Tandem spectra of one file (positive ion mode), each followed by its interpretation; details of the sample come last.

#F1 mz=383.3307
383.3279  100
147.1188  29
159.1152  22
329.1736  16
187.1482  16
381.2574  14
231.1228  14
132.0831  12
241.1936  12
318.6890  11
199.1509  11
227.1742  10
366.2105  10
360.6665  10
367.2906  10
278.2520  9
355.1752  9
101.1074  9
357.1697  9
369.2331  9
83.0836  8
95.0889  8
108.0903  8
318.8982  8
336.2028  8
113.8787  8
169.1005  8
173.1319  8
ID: Ion formula probably C27H43O+. This scan alone may not settle the call. Observed at 7.4 min.

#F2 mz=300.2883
300.2875  100 <C18H38NO2+ (precursor)>
282.2806  16 <C18H36NO+ (H2O lost)>
270.2773  16 <C17H36NO+ (CH2O lost)>
283.2798  6
254.2832  4 <C17H36N+ (CH2O2 lost)>
240.2633  3
136.8983  3
271.2895  3
252.2659  2 <C17H34N+ (CH4O2 lost)>
267.1399  2
255.2898  2
217.1574  2
245.0756  2
250.0030  2
298.3083  2
143.0823  2
210.1219  2
257.1502  2
282.2426  2
285.2371  2
211.2037  2 <C14H27O+ (C4H11NO lost)>
269.1584  2
95.0868  1 <C7H11+>
185.1502  1
206.9984  1
291.1860  1
180.1796  1
265.2551  1
ID: Likely formula C18H37NO2 ([M+H]+, ion C18H38NO2+). Observed at 7.4 min.

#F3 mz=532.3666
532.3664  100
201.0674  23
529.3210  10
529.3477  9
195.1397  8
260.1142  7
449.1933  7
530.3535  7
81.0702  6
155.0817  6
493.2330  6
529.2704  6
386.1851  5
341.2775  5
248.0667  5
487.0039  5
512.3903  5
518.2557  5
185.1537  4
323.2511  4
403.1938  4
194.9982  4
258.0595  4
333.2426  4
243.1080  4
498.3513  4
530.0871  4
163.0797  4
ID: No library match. No formula scored well. Fragments with one fitting formula: 81.0702 C6H9+. Observed at 7.4 min.

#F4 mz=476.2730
476.2728  100 <C21H44NNaO7P+ (precursor)>
433.2340  61 <C19H39NaO7P+ (C2H5N lost)>
313.2700  21 <C19H37O3+>
195.0004  13
434.2400  12
474.2775  10
473.3209  7
228.9797  7
456.3517  7
473.2625  7
314.2776  6
187.1176  6
462.3010  6
81.0716  6
457.2928  6
136.9347  5
203.1733  5
205.1223  5 <C13H17O2+>
154.9409  5
149.0955  5 <C10H13O+>
308.2931  4
410.1909  4
231.1869  4
235.2140  4
415.2162  4 <C19H37NaO6P+ (C2H7NO lost)>
148.0885  4
325.2649  4
466.7977  4
ID: Tentatively the lipid LPE 16:0 (C21H44NO7P, [M+Na]+). Observed at 7.4 min.

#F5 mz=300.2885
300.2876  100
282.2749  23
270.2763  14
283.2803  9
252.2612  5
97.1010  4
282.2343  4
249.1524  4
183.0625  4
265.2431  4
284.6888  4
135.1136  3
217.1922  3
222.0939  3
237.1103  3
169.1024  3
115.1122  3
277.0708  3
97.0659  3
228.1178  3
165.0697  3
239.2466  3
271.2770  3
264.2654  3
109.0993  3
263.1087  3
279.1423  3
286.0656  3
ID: Composition C18H38NO2+; not identified further. Observed at 7.4 min.

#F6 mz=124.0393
124.0387  100 <C6H6NO2+ (precursor)>
106.0277  4 <C6H4NO+ (H2O lost)>
80.0517  3
ID: Likely formula C6H5NO2 ([M+H]+, ion C6H6NO2+). Observed at 7.4 min.
Candidates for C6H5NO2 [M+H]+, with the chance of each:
  Isonicotinic acid, O=C(O)c1ccncc1, p=4%
  2-hydroxy-4-iminocyclohexa-2,5-dien-1-one, N=C1C=CC(=O)C(O)=C1, p=4%
  nicotinic acid, O=C(O)c1cccnc1, p=3%
  other, p=89%

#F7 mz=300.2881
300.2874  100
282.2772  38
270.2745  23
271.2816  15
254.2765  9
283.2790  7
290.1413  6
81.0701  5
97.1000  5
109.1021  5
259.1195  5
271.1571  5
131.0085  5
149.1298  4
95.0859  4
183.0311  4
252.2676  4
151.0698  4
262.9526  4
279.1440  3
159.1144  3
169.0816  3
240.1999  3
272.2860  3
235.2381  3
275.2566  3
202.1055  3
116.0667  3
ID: Composition C18H38NO2+; not identified further. Observed at 7.4 min.

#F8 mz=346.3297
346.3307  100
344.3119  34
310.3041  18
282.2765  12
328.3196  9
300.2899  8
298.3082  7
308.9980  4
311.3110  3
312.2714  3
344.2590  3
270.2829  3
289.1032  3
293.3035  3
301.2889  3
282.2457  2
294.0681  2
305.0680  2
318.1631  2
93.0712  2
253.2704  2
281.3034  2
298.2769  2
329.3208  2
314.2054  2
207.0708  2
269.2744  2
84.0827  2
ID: Composition C20H44NO3+; not identified further. This scan alone may not settle the call. Observed at 7.4 min.

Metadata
Species: Mus musculus
Acquired on: maXis
Study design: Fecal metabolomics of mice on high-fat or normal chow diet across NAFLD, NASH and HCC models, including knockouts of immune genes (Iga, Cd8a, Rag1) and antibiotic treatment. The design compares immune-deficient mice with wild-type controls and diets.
This injection: method: reverse phase C18, ESI positive, maXis Impact HD; strain: FVB; antibiotics: none; genotype: Iga knockout; treatment: high-fat diet; material: feces; time: 5 months; extract: ethanol-water (9:1); health: FVB, NASH driven HCC, no IgA
Study: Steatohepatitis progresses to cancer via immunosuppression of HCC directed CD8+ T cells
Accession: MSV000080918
